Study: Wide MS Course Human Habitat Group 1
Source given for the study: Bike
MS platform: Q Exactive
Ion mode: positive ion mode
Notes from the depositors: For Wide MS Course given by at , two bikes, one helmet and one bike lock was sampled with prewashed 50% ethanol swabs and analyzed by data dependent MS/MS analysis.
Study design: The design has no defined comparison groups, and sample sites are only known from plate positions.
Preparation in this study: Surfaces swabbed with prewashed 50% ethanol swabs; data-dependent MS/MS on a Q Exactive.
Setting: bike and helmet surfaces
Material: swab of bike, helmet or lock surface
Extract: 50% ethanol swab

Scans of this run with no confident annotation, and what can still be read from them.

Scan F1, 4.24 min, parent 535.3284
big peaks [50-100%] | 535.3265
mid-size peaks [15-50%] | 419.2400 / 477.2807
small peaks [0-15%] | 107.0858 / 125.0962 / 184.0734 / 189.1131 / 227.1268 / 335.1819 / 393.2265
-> Low-mass fragments fit 107.0858 C8H11+. No formula scored well. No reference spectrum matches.

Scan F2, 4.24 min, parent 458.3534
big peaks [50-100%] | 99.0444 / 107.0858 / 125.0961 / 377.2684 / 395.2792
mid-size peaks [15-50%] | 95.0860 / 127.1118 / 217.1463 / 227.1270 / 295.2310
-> Low-mass fragments fit 127.1118 C8H15O+, 107.0858 C8H11+, 99.0444 C5H7O2+, 95.0860 C7H11+. No formula scored well. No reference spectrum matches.

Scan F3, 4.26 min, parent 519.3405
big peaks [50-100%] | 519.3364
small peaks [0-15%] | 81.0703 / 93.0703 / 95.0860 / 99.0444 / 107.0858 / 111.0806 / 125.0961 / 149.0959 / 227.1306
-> Low-mass fragments fit 149.0959 C10H13O+, 111.0806 C7H11O+, 107.0858 C8H11+, 99.0444 C5H7O2+, 95.0860 C7H11+, 93.0703 C7H9+, 81.0703 C6H9+. Formula candidates: C29H47N2O6+ 0.32. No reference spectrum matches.

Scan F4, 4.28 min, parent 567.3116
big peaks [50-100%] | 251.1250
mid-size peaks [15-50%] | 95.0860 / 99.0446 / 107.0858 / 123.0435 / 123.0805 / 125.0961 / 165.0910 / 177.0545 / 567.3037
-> Low-mass fragments fit 107.0858 C8H11+, 99.0446 C5H7O2+, 95.0860 C7H11+. No formula scored well. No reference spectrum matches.

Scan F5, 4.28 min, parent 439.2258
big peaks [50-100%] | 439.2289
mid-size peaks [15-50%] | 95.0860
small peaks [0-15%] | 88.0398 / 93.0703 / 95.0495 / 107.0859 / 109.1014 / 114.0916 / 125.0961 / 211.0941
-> Low-mass fragments fit 114.0916 C6H12NO+, 109.1014 C8H13+, 107.0859 C8H11+, 95.0860 C7H11+, 95.0495 C6H7O+, 93.0703 C7H9+, 88.0398 C3H6NO2+. No formula scored well. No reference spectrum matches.

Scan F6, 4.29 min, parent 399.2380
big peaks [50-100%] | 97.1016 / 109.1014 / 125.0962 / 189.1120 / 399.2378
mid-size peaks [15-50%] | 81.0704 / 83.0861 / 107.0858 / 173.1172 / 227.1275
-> Ion C21H35O7+, likely [M+H]+ of C21H34O7; structure open. Confidence 0.73.
Fragment ions: 399.2378 precursor; 227.1275 C12H19O4+; 189.1120 C9H17O4+; 173.1172 C9H17O3+; 109.1014 C8H13+; 107.0858 C8H11+; 97.1016 C7H13+; 83.0861 C6H11+; 81.0704 C6H9+

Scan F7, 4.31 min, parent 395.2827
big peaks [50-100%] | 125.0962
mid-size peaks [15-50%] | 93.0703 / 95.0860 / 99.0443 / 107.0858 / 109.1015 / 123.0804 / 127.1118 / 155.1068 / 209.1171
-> Formula candidates: C20H43O5S+ 0.66. Top candidate: [M+H]+ of C20H42O5S. If C20H43O5S+: assigned ions: 155.1068 C9H15O2+, 127.1118 C8H15O+, 109.1015 C8H13+, 107.0858 C8H11+, 99.0443 C5H7O2+, 95.0860 C7H11+, 93.0703 C7H9+. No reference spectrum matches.

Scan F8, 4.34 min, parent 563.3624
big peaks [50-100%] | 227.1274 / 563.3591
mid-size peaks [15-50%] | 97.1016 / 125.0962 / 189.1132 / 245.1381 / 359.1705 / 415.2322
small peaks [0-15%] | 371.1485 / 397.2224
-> Low-mass fragments fit 97.1016 C7H13+. No formula scored well. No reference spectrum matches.

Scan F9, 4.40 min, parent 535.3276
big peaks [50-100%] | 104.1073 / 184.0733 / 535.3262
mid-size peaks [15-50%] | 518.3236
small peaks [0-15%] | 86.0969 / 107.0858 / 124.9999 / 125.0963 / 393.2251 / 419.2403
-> Low-mass fragments fit 107.0858 C8H11+, 104.1073 C5H14NO+, 86.0969 C5H12N+. Commonly read as 104.1073 (choline), though other structures fit. No formula scored well. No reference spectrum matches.

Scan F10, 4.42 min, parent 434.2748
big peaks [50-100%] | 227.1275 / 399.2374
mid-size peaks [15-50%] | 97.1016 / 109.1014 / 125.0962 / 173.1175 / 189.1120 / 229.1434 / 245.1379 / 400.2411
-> Ion C21H40NO8+, likely [M+NH4]+ of C21H36O8; structure open. Confidence 0.99.
Fragment ions: 399.2374 C21H35O7+ (H2O + NH3 lost); 245.1379 C12H21O5+; 229.1434 C12H21O4+; 227.1275 C12H19O4+; 189.1120 C9H17O4+; 173.1175 C9H17O3+; 109.1014 C8H13+; 97.1016 C7H13+

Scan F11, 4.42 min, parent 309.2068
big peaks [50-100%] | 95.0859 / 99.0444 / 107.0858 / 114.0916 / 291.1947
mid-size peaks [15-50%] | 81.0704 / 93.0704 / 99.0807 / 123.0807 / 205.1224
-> Ion formula C18H29O4+; adduct and structure open. Confidence 1.00.
Fragment ions: 291.1947 C18H27O3+ (H2O lost); 205.1224 C13H17O2+; 107.0858 C8H11+; 99.0807 C6H11O+; 99.0444 C5H7O2+; 95.0859 C7H11+; 93.0704 C7H9+; 81.0704 C6H9+

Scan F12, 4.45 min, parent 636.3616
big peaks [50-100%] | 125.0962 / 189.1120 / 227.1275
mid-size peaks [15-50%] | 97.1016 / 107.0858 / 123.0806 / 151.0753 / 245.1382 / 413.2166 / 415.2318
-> Best ion formula, uncertain: C30H54NO13+.
Fragment ions: 415.2318 C21H35O8+; 413.2166 C21H33O8+; 245.1382 C12H21O5+; 227.1275 C12H19O4+; 189.1120 C9H17O4+; 151.0753 C9H11O2+; 107.0858 C8H11+; 97.1016 C7H13+

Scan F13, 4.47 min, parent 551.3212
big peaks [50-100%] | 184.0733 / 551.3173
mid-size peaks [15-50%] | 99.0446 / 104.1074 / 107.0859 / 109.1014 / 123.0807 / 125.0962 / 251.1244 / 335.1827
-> Low-mass fragments fit 109.1014 C8H13+, 107.0859 C8H11+, 104.1074 C5H14NO+, 99.0446 C5H7O2+. Commonly read as 104.1074 (choline), though other structures fit. No formula scored well. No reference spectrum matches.

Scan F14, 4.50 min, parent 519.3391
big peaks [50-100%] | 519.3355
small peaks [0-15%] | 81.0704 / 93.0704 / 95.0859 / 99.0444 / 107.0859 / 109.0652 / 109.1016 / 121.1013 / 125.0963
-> Low-mass fragments fit 109.1016 C8H13+, 109.0652 C7H9O+, 107.0859 C8H11+, 99.0444 C5H7O2+, 95.0859 C7H11+, 93.0704 C7H9+, 81.0704 C6H9+. No formula scored well. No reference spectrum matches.

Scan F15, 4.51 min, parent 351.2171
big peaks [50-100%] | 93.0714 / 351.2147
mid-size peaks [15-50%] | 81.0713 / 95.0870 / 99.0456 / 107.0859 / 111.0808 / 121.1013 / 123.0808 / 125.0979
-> Ion formula C20H31O5+; adduct and structure open. A better scan would help confirm this.

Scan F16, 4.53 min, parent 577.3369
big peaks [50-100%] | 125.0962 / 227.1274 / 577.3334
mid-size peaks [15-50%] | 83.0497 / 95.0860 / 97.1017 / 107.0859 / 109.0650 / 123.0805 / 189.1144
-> Best ion formula, uncertain: C30H50NaO9+. The call may need more than this one scan. Confidence 0.60.
Fragment ions: 577.3334 precursor; 227.1274 C12H19O4+; 109.0650 C7H9O+; 107.0859 C8H11+; 97.1017 C7H13+; 95.0860 C7H11+; 83.0497 C5H7O+

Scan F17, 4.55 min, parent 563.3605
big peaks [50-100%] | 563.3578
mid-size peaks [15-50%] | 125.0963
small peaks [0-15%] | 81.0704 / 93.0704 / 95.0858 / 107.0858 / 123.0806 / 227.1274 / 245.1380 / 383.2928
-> Low-mass fragments fit 107.0858 C8H11+, 95.0858 C7H11+, 93.0704 C7H9+, 81.0704 C6H9+. No formula scored well. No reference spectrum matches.

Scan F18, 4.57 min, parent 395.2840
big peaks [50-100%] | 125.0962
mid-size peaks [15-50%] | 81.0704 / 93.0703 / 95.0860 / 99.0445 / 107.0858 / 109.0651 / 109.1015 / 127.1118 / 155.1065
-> Low-mass fragments fit 155.1065 C9H15O2+, 127.1118 C8H15O+, 109.1015 C8H13+, 109.0651 C7H9O+, 107.0858 C8H11+, 99.0445 C5H7O2+, 95.0860 C7H11+, 93.0703 C7H9+, 81.0704 C6H9+. No formula scored well. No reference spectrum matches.

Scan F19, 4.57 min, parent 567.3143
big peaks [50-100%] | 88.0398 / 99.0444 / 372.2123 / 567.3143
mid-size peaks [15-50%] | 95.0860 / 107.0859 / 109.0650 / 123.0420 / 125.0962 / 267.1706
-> Low-mass fragments fit 109.0650 C7H9O+, 107.0859 C8H11+, 99.0444 C5H7O2+, 95.0860 C7H11+, 88.0398 C3H6NO2+. No formula scored well. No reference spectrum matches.

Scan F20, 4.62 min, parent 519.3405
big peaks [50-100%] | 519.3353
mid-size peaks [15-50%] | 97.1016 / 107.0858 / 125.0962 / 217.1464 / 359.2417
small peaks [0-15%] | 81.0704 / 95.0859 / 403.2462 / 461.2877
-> Low-mass fragments fit 107.0858 C8H11+, 97.1016 C7H13+, 95.0859 C7H11+, 81.0704 C6H9+. No formula scored well. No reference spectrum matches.

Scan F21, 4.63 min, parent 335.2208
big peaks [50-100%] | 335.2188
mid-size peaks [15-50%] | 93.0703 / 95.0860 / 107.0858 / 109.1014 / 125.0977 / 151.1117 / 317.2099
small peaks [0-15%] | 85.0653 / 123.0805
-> Precursor loses H2O to 317.2099. Low-mass fragments fit 151.1117 C10H15O+, 109.1014 C8H13+, 107.0858 C8H11+, 95.0860 C7H11+, 93.0703 C7H9+, 85.0653 C5H9O+. No formula scored well. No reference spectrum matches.

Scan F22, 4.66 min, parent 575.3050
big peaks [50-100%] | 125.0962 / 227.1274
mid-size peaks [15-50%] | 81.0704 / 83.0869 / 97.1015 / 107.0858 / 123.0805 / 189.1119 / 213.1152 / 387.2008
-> Best ion formula, uncertain: C28H47O12+.
Fragment ions: 387.2008 C19H31O8+; 227.1274 C12H19O4+; 189.1119 C9H17O4+; 107.0858 C8H11+; 97.1015 C7H13+; 81.0704 C6H9+

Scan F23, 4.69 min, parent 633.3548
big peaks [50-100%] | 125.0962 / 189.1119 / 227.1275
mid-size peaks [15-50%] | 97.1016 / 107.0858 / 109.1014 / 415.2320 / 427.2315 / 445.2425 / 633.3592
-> Low-mass fragments fit 109.1014 C8H13+, 107.0858 C8H11+, 97.1016 C7H13+. No formula scored well. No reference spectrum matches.

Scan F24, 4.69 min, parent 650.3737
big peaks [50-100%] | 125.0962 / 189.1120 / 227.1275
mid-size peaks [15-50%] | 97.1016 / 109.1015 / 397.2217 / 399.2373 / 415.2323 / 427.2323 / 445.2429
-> Best ion formula, uncertain: C31H56NO13+.
Fragment ions: 445.2429 C22H37O9+; 427.2323 C22H35O8+; 415.2323 C21H35O8+; 399.2373 C21H35O7+; 397.2217 C21H33O7+; 227.1275 C12H19O4+; 189.1120 C9H17O4+; 109.1015 C8H13+; 97.1016 C7H13+

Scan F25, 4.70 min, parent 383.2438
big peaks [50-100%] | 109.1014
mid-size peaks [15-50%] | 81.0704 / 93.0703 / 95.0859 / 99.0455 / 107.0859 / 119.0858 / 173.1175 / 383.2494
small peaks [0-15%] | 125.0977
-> Best ion formula, uncertain: C21H35O6+. Confidence 0.73.
Fragment ions: 173.1175 C9H17O3+; 119.0858 C9H11+; 109.1014 C8H13+; 107.0859 C8H11+; 95.0859 C7H11+; 93.0703 C7H9+; 81.0704 C6H9+

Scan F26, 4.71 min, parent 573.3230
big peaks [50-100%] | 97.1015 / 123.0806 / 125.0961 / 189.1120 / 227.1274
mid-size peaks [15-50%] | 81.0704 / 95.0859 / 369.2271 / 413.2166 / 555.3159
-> Low-mass fragments fit 97.1015 C7H13+, 95.0859 C7H11+, 81.0704 C6H9+. Formula candidates: C27H50NaO11+ 0.15. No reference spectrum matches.

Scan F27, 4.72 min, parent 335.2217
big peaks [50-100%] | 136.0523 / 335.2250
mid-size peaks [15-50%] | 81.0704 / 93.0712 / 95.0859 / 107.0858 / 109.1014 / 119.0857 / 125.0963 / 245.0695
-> Low-mass fragments fit 119.0857 C9H11+, 109.1014 C8H13+, 107.0858 C8H11+, 95.0859 C7H11+, 81.0704 C6H9+. No formula scored well. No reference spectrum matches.

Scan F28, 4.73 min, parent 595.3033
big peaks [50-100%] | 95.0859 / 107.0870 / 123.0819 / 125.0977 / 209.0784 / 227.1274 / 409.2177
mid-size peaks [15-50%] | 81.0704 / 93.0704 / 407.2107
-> Low-mass fragments fit 95.0859 C7H11+, 93.0704 C7H9+, 81.0704 C6H9+. No formula scored well. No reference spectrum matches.

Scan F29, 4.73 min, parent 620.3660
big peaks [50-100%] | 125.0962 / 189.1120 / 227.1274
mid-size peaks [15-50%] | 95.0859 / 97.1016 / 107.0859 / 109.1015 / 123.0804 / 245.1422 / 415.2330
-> Best ion formula, uncertain: C30H54NO12+.
Fragment ions: 415.2330 C21H35O8+; 227.1274 C12H19O4+; 189.1120 C9H17O4+; 109.1015 C8H13+; 107.0859 C8H11+; 97.1016 C7H13+; 95.0859 C7H11+

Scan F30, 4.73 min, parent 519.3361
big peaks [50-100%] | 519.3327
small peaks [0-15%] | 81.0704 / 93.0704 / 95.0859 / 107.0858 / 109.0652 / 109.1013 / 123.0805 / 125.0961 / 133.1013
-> Low-mass fragments fit 133.1013 C10H13+, 109.1013 C8H13+, 109.0652 C7H9O+, 107.0858 C8H11+, 95.0859 C7H11+, 93.0704 C7H9+, 81.0704 C6H9+. No formula scored well. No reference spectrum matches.

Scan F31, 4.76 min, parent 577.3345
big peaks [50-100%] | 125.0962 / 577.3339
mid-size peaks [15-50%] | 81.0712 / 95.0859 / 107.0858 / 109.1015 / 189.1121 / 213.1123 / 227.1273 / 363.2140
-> Best ion formula, uncertain: C30H50NaO9+. Another ion of the same compound would help confirm this. Confidence 0.69.
Fragment ions: 577.3339 precursor; 363.2140 C19H32NaO5+; 227.1273 C12H19O4+; 213.1123 C11H17O4+; 189.1121 C9H17O4+; 109.1015 C8H13+; 107.0858 C8H11+; 95.0859 C7H11+

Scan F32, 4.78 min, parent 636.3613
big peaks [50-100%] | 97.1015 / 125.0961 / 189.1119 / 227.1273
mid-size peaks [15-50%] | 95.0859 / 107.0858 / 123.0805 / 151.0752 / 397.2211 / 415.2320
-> Best ion formula, uncertain: C30H54NO13+. Confidence 0.88.
Fragment ions: 415.2320 C21H35O8+; 397.2211 C21H33O7+; 227.1273 C12H19O4+; 189.1119 C9H17O4+; 151.0752 C9H11O2+; 107.0858 C8H11+; 97.1015 C7H13+; 95.0859 C7H11+

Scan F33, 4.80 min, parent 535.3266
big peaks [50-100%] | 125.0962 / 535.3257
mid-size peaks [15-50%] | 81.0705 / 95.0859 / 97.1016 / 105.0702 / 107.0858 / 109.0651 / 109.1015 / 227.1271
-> Low-mass fragments fit 109.1015 C8H13+, 109.0651 C7H9O+, 107.0858 C8H11+, 105.0702 C8H9+, 97.1016 C7H13+, 95.0859 C7H11+, 81.0705 C6H9+. No formula scored well. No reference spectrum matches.

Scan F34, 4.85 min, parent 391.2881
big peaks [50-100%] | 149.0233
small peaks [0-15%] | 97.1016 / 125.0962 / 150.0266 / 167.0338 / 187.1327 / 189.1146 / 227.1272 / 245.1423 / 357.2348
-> Formula candidates: C21H43O4S+ 0.11. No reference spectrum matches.
